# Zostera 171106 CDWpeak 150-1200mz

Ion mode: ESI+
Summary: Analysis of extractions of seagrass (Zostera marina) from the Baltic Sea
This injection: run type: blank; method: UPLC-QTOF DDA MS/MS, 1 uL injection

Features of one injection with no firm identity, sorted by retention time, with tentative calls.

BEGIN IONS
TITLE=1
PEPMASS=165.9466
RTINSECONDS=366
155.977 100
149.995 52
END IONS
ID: Reads as inorganic or metal-containing ion. This scan alone may not settle the call. Estimated probability 0.77.

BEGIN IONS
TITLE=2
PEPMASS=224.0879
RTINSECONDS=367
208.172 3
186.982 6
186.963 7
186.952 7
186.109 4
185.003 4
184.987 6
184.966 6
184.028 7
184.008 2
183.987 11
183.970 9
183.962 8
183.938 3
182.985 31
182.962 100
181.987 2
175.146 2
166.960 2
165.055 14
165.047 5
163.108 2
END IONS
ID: Reads as inorganic or metal-containing ion. Estimated probability 0.80.

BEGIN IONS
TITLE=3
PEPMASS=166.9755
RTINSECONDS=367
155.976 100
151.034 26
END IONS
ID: Reads as inorganic or metal-containing ion. Estimated probability 0.80.

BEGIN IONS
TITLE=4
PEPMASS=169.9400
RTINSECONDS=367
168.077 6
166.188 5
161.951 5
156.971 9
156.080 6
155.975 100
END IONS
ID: Reads as inorganic or metal-containing ion. Estimated probability 0.65.

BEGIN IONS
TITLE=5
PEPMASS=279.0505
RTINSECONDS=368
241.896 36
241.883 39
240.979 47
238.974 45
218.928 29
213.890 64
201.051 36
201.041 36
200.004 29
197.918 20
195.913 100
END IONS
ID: Reads as inorganic or metal-containing ion. Estimated probability 0.80.

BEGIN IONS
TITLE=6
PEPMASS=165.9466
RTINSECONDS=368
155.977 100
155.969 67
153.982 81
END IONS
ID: Reads as inorganic or metal-containing ion. This scan alone may not settle the call. Estimated probability 0.72.

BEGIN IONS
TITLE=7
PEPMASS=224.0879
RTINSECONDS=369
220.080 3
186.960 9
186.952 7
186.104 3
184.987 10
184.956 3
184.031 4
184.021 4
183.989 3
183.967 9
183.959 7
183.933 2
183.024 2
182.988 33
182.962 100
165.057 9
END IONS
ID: Reads as inorganic or metal-containing ion. Estimated probability 0.80.

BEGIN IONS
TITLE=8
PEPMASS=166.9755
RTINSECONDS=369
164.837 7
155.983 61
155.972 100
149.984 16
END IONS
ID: Reads as inorganic or metal-containing ion. Estimated probability 0.80.

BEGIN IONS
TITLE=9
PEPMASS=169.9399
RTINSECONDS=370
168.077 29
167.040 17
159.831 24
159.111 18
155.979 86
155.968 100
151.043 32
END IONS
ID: Reads as inorganic or metal-containing ion. This scan alone may not settle the call. Estimated probability 0.75.

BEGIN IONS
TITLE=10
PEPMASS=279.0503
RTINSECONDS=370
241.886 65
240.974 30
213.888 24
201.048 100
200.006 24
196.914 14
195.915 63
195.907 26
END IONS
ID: Reads as inorganic or metal-containing ion. Estimated probability 0.80.

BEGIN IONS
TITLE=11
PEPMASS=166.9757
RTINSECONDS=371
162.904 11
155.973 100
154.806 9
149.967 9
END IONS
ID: Reads as inorganic or metal-containing ion. Estimated probability 0.65.

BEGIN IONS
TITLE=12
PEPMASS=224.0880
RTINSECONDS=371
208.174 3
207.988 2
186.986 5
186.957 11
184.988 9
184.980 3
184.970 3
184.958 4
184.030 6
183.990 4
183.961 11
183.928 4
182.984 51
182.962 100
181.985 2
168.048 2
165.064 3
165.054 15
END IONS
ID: Reads as inorganic or metal-containing ion. Estimated probability 0.80.

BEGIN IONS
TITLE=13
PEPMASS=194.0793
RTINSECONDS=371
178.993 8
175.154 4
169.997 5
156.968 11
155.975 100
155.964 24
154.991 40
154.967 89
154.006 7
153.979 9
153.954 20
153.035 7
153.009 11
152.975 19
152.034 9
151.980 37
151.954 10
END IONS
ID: Reads as inorganic or metal-containing ion. This scan alone may not settle the call. Estimated probability 0.77.

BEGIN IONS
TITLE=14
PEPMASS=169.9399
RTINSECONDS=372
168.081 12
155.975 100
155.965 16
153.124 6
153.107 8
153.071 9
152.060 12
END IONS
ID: Reads as inorganic or metal-containing ion. This scan alone may not settle the call. Estimated probability 0.77.

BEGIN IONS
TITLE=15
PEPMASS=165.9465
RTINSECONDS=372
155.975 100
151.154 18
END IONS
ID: Reads as inorganic or metal-containing ion. This scan alone may not settle the call. Estimated probability 0.73.

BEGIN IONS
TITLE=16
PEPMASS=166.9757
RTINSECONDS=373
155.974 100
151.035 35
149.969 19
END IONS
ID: Reads as inorganic or metal-containing ion. This scan alone may not settle the call. Estimated probability 0.72.
